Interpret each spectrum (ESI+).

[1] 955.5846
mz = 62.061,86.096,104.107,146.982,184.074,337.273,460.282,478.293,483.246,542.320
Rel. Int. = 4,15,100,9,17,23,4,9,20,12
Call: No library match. No confident formula. Small ions: 104.107 C5H14NO+, 86.096 C5H12N+. Commonly read as 104.107 (choline), though other structures fit. Eluted at 5.1 min.

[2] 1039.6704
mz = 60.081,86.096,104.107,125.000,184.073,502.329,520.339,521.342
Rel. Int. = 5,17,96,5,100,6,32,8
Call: Tentative composition C52H101N2O14P2+. Likely class: Glycerophospholipids. Estimated probability 0.84. Eluted at 5.1 min.

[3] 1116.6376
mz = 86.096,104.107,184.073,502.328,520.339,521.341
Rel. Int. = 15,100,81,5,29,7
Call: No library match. No confident formula. Small ions: 104.107 C5H14NO+, 86.096 C5H12N+. Commonly read as 104.107 (choline), though other structures fit. Eluted at 5.1 min.

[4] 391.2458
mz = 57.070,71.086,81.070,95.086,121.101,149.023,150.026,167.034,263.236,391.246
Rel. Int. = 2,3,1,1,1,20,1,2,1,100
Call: C21H36NaO5+; most likely C21H36O5 as [M+Na]+. No structure assigned. A better scan would help confirm this. Estimated probability 0.88. Eluted at 5.1 min.

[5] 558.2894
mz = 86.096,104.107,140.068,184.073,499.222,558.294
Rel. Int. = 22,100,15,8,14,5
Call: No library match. No confident formula. Small ions: 104.107 C5H14NO+, 86.096 C5H12N+. Commonly read as 104.107 (choline), though other structures fit. Eluted at 5.1 min.

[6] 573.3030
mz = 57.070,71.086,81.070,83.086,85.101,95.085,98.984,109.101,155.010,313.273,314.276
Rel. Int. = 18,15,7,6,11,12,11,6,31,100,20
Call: Likely the lipid LPI 16:0 (C25H49O12P, [M+H]+). Estimated probability 0.78. Eluted at 5.1 min.

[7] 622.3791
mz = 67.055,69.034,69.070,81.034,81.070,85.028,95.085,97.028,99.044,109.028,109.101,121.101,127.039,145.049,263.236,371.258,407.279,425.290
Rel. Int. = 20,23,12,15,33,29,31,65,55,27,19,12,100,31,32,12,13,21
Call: [M+NH4]+ of C30H52O12; a weak lead is CCCCCC=CCC=CCCCCCCCC(=O)OCC1OC(OC2OC(CO)C(O)C(O)C2O)C(O)C(O)C1O or something close to it. Estimated probability 0.52. Eluted at 5.1 min.
Ranked candidates for C30H52O12 [M+NH4]+: CCCCCC=CCC=CCCCCCCCC(=O)OCC1(OC2OC(CO)C(O)C(O)C2O)OC(CO)C(O)C1O 0.06 | CCCCCC=CCC=CCCCCCCCC(=O)OCC1OC(OC2(CO)OC(CO)C(O)C2O)C(O)C(O)C1O 0.06 | CCCCCC=CCC=CCCCCCCCC(=O)OCC1OC(CO)(OC2OC(CO)C(O)C(O)C2O)C(O)C1O 0.03 | CCCCCC=CCC=CCCCCCCCC(=O)OCC1OC(OC2OC(CO)C(O)C(O)C2O)C(O)C(O)C1O 0.03 | something else 0.82

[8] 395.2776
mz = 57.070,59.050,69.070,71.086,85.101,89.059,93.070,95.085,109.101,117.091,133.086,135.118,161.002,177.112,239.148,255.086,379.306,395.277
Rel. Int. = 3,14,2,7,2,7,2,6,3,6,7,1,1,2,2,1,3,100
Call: C21H40NaO5+; most likely C21H40O5 as [M+Na]+. No structure assigned. A better scan would help confirm this. Estimated probability 0.71. Eluted at 5.1 min.

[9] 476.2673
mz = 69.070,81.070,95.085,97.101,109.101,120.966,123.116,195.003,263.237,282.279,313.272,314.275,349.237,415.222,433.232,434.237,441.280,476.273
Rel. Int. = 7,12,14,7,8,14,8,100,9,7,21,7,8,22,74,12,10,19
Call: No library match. No confident formula. Small ions: 109.101 C8H13+, 95.085 C7H11+, 81.070 C6H9+. Eluted at 5.1 min.

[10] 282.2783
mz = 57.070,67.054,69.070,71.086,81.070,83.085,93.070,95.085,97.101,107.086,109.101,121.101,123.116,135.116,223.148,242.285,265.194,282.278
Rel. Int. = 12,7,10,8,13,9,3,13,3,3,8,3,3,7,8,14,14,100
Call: Tentative composition C18H36NO+. May be an in-source fragment. Estimated probability 0.88. Eluted at 5.2 min.

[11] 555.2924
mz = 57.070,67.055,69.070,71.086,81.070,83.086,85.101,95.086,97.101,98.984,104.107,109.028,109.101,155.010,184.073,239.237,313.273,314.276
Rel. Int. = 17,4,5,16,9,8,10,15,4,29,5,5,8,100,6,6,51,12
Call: Likely the lipid LPI 16:0 (C25H49O12P, [M+H-H2O]+). Estimated probability 0.82. Eluted at 5.2 min.

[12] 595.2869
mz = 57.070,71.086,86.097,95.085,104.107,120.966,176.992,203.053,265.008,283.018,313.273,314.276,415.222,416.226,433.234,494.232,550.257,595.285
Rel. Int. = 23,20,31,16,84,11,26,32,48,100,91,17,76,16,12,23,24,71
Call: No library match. No confident formula. Mass differences fit C6H10O5 to 433.234. Small ions: 104.107 C5H14NO+, 86.097 C5H12N+, 57.070 C4H9+. Commonly read as 104.107 (choline), though other structures fit. Eluted at 5.2 min.

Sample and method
Source: Mus musculus
Instrument: Q Exactive
Study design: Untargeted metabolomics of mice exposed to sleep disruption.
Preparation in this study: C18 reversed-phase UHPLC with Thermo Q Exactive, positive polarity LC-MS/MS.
Strain: C57BL/6N
Method: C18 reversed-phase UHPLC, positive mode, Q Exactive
Treatment: sleep disruption (group not specified)
Data set: ONR MouseStudy
